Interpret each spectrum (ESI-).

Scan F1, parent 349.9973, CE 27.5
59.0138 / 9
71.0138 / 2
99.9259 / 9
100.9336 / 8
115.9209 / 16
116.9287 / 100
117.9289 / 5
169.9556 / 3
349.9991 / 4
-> Likely inorganic or metal-containing ion.

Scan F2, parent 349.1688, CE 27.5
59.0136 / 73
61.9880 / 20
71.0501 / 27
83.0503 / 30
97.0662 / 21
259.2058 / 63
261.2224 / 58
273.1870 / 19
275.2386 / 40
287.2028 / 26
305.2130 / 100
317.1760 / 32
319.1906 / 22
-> Small ions: 97.0662 C6H9O-, 83.0503 C5H7O-, 71.0501 C4H7O-, 59.0136 C2H3O2-.

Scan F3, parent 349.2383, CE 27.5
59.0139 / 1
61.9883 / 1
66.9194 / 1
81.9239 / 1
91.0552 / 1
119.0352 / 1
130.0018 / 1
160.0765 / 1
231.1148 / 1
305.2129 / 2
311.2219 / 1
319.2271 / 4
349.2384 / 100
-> Composition C21H33O4-; not identified further.

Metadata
Study organism: Sagittaria trifolia
MS platform: Q Exactive
Title: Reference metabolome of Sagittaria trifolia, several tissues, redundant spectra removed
